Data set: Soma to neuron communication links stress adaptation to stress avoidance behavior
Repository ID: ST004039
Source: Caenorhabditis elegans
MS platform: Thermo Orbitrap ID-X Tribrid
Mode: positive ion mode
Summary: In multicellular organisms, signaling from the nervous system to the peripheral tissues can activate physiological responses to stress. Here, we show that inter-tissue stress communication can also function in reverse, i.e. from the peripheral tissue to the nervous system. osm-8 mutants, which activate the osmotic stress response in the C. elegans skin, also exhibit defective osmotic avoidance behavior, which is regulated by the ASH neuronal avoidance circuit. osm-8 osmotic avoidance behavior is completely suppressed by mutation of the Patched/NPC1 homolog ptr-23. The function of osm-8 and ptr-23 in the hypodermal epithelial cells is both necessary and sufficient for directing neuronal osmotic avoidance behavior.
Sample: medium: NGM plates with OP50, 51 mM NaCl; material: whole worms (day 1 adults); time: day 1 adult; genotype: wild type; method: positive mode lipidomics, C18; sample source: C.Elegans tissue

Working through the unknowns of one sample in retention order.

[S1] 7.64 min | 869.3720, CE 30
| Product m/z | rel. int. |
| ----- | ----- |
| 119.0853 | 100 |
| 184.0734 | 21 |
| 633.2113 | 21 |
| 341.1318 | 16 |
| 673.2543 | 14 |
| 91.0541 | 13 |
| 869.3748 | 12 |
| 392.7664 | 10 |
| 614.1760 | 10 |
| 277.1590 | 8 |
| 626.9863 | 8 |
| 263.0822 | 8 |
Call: Ion formula probably C53H59O7P2+.
Peak formulas, by exact mass: 91.0541 C7H7+ | 119.0853 C9H11+ | 184.0734 C9H12O4+• | 263.0822 C14H16O3P+ | 277.1590 C20H21O+ | 341.1318 C27H17+ | 869.3748 precursor

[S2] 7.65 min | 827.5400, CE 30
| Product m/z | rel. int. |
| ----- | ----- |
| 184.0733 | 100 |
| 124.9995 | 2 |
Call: The ion is C46H78NNaO8P+. Class: Glycerophospholipids. The selected precursor is its M+1 isotope peak.

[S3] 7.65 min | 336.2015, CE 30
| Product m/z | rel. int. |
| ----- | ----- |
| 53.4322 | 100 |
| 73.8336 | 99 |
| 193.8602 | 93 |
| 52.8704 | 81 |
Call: Ion formula probably C15H30NO7+. This ion alone may not settle the call. Some main peaks are unassigned, so the spectrum may be mixed.

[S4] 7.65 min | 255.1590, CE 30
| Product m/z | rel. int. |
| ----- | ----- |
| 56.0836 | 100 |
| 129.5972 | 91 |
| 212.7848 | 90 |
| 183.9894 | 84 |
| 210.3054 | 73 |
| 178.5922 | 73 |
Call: Ion formula probably C14H23O4+. This scan alone may not settle the call. Some main peaks are unassigned, so the spectrum may be mixed. The spectrum may be mixed.

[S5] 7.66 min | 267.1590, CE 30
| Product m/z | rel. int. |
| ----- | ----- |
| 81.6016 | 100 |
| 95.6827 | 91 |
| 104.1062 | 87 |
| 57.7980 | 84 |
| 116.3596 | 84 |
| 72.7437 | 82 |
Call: The ion is C15H23O4+. This scan alone may not settle the call. Some main peaks are unassigned, so the spectrum may be mixed.

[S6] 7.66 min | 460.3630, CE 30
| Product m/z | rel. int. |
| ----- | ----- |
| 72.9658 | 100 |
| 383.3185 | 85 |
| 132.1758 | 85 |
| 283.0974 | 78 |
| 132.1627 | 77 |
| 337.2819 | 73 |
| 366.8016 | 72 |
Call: The ion is C25H50NO6+. This scan alone may not settle the call. Some main peaks are unassigned, so the spectrum may be mixed. The spectrum may be mixed.

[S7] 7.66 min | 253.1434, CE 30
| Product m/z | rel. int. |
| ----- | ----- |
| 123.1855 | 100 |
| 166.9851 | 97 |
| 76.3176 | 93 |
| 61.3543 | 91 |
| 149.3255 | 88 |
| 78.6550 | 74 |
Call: Ion formula probably C14H21O4+. This scan alone may not settle the call. Some main peaks are unassigned, so the spectrum may be mixed. The spectrum may be mixed.

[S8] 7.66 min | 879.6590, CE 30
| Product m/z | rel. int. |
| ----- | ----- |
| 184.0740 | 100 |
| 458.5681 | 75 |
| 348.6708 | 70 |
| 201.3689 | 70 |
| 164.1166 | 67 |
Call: Ion formula probably C50H92N2O8P+. Some main peaks are unassigned, so the spectrum may be mixed.

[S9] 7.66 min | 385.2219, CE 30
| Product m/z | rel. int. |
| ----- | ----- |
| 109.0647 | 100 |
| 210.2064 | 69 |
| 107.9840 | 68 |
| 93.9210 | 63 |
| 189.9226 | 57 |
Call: Ion formula probably C20H33O7+.

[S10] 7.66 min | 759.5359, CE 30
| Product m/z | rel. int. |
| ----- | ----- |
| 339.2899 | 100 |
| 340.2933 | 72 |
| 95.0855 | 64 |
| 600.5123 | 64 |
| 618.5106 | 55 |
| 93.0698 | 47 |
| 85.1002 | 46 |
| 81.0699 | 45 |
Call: Ion formula probably C41H77NO9P+. The selected precursor is its M+1 isotope peak.

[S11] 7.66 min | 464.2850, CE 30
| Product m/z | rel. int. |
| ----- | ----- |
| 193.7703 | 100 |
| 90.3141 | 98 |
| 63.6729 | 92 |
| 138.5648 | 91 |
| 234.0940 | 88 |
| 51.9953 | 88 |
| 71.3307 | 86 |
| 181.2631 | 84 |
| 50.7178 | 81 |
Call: Ion formula probably C22H42NO9+. This ion alone may not settle the call. Some main peaks are unassigned, so the spectrum may be mixed.

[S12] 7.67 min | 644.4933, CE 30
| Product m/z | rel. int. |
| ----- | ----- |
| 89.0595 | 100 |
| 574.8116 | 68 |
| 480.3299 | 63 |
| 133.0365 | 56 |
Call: Ion formula probably C32H70NO11+. This scan alone may not settle the call.
Peak formulas, by exact mass: 89.0595 C4H9O2+

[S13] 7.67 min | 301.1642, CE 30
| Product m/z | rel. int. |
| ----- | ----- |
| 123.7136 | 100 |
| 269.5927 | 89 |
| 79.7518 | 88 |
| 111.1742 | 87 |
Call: Ion formula probably C15H25O6+. This ion alone may not settle the call. Some main peaks are unassigned, so the spectrum may be mixed.

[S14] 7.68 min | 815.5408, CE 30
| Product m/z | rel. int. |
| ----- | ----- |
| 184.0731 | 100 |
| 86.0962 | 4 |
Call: Probably PE 42:9, C47H76NO8P, as [M+H]+. The selected precursor is its M+1 isotope peak.

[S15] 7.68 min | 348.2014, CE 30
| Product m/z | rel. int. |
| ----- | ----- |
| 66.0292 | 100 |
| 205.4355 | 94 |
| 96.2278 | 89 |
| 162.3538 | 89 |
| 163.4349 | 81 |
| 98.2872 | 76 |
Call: Ion formula probably C16H30NO7+. This ion alone may not settle the call. Some main peaks are unassigned, so the spectrum may be mixed.

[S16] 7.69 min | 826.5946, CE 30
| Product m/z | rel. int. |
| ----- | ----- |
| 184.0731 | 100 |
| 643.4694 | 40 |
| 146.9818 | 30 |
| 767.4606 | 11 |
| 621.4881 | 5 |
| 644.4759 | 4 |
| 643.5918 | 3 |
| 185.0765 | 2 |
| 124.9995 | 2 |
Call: Probably PC 38:4;O, C46H84NO9P, as [M+H]+. The spectrum may be mixed.
Peak formulas, by exact mass: 184.0731 C5H15NO4P+ | 643.4694 C36H68O7P+

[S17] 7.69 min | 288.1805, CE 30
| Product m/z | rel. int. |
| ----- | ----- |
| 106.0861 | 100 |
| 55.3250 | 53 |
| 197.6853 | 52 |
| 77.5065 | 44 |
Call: The ion is C14H26NO5+. This scan alone may not settle the call. Some main peaks are unassigned, so the spectrum may be mixed. The spectrum may be mixed.

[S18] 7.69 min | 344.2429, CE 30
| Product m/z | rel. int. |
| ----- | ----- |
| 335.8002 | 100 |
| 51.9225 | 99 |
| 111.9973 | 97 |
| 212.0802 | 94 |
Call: Ion formula probably C18H34NO5+. This scan alone may not settle the call. Some main peaks are unassigned, so the spectrum may be mixed.

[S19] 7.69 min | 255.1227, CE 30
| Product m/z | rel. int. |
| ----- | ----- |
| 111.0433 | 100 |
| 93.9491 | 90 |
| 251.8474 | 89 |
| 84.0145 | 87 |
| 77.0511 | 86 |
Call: Ion formula probably C13H19O5+. This scan alone may not settle the call. Some main peaks are unassigned, so the spectrum may be mixed. The spectrum may be mixed.

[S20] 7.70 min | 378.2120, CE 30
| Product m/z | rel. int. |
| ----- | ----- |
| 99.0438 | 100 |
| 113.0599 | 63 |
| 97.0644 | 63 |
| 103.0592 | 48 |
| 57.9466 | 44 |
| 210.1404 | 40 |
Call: Ion formula probably C17H32NO8+. This scan alone may not settle the call.
Peak formulas, by exact mass: 97.0644 C6H9O+ | 99.0438 C5H7O2+ | 113.0599 C6H9O2+ | 210.1404 C16H18+•

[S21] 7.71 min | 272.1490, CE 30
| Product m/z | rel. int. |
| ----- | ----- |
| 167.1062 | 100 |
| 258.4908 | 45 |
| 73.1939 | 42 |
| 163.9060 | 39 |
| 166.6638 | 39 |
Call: Ion formula probably C13H22NO5+. This scan alone may not settle the call. Some main peaks are unassigned, so the spectrum may be mixed.

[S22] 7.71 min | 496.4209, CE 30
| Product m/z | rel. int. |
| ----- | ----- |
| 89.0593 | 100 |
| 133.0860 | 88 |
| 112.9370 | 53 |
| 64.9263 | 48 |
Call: Ion formula probably C26H58NO7+.
Possible structures for C26H54O7 [M+NH4]+ (probability): 3,6,9,12,15,18-Hexaoxadotriacontan-1-ol, CCCCCCCCCCCCCCOCCOCCOCCOCCOCCOCCO, p=0.24 | other, p=0.76
